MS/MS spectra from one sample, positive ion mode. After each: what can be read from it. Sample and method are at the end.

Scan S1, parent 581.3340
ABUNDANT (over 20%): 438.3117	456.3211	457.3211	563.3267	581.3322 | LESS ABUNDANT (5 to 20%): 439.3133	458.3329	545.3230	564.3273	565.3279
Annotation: Precursor loses H2O to 563.3267. Formula candidates: C30H50N2O7P+, score 0.65. Top candidate: [M+H]+ of C30H49N2O7P. Eluted at 4.1 min.

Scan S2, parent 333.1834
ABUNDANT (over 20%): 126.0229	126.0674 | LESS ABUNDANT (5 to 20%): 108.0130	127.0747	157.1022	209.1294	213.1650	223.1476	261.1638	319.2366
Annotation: Fragments with one fitting formula: 157.1022 C12H13+. Formula candidates: C15H29N2O4S+, score 0.20. Eluted at 4.4 min.

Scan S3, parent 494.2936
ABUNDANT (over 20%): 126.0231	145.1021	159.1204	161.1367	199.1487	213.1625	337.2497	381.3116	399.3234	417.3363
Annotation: Fragments with one fitting formula: 145.1021 C11H13+. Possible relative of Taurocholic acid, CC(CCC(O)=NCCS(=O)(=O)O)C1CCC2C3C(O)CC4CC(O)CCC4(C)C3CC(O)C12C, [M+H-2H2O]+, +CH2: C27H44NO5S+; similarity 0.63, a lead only. Eluted at 4.8 min.

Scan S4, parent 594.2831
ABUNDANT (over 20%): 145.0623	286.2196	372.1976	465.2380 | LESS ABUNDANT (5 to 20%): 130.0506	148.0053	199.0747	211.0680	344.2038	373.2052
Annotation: Fragments with one fitting formula: 130.0506 C5H8NO3+. Eluted at 5.3 min.

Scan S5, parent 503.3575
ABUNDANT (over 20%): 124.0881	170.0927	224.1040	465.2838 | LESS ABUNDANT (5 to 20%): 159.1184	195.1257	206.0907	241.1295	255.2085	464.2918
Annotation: Fragments with one fitting formula: 159.1184 C12H15+. Eluted at 5.4 min.

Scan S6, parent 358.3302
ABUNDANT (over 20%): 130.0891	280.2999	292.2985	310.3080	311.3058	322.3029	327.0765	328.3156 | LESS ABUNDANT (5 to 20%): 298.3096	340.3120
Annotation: Best ion formula, uncertain: C21H44NO3+. Eluted at 5.9 min.

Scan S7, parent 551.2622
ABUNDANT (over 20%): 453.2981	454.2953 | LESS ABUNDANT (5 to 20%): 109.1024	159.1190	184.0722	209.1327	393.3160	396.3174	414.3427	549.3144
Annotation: Fragments with one fitting formula: 109.1024 C8H13+. Eluted at 5.2 min.

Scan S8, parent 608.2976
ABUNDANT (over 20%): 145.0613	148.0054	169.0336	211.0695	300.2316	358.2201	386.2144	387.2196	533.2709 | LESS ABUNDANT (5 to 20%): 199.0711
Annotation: Precursor loses C2H5NO2 to 533.2709. Formula candidates: C30H46N3O8S+, score 0.10. Eluted at 5.3 min.

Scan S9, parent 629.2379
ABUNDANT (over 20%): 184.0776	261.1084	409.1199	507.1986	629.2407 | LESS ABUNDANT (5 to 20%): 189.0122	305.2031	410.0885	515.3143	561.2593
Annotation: Best ion formula, uncertain: C34H38NaO10+. This scan alone may not settle the call. Eluted at 7.0 min.

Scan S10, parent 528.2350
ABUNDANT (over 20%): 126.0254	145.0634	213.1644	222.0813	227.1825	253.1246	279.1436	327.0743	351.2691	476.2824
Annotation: Unassigned. Eluted at 4.5 min.

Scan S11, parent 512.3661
ABUNDANT (over 20%): 98.9865	155.0114 [C3H8O5P+]	339.2893 | LESS ABUNDANT (5 to 20%): 126.0240	173.0207 [C3H10O6P+]	184.0751	208.0597	337.2374	340.2978	462.2681
Annotation: Ion C25H55NO7P+, likely [M+H]+ of C25H54NO7P; structure open. This scan alone may not settle the call. Eluted at 6.5 min.
Chance of each structure for C25H54NO7P [M+H]+: 1-O-(2-methoxyhexadecyl)-glycerol-3-phosphocholine, CCCCCCCCCCCCCCC(COCC(O)COP(=O)([O-])OCC[N+](C)(C)C)OC 34% | none of these 66%

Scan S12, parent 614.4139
ABUNDANT (over 20%): 104.1073 [C5H14NO+]	146.9832	555.3412 [C28H53NaO7P+ (loss of C3H9N)]	556.3500 | LESS ABUNDANT (5 to 20%): 105.1204	409.3658	410.3602 [C23H49NNaO3+]	557.3148	560.2641 | LOW ABUNDANCE (up to 5%): 141.0677
Annotation: Probably LPC 23:1, C31H62NO7P, as [M+Na]+. Eluted at 7.3 min.

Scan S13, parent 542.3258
ABUNDANT (over 20%): 184.0750 | LESS ABUNDANT (5 to 20%): 104.1102	125.0002 [C2H6O4P+]	126.0264	142.9360	148.0036	150.0077	184.0200	441.3306	542.3189
Annotation: Tentatively the lipid LPC 20:5 (C28H48NO7P, [M+H]+). Eluted at 5.5 min.

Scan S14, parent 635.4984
ABUNDANT (over 20%): 233.1495 [C10H21N2O4+] | LESS ABUNDANT (5 to 20%): 132.1068	145.0631	187.1439 [C9H19N2O2+]	215.1140	215.1394 [C10H19N2O3+]	233.1009 [C10H17O6+]	234.1565	264.2773	412.2341
Annotation: Best ion formula, uncertain: C37H67N2O6+. Eluted at 5.5 min.

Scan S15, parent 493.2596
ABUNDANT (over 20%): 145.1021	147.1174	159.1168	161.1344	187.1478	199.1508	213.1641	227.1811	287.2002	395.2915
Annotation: Fragments with one fitting formula: 147.1174 C11H15+, 145.1021 C11H13+. Eluted at 5.2 min.

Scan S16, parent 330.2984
ABUNDANT (over 20%): 264.2653	266.2783	270.2791 [C17H36NO+ (loss of C2H4O2)]	282.2802 [C18H36NO+ (loss of CH4O2)]	300.2917 [C18H38NO2+ (loss of CH2O)]	312.2841 | LESS ABUNDANT (5 to 20%): 252.2723	265.2660	294.2805 [C19H36NO+ (loss of 2 H2O)]	328.0800
Annotation: The ion is C19H40NO3+. This scan alone may not settle the call. Eluted at 5.5 min.

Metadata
Source given for the study: animalia
Mass spectrometer: maXis
Preparation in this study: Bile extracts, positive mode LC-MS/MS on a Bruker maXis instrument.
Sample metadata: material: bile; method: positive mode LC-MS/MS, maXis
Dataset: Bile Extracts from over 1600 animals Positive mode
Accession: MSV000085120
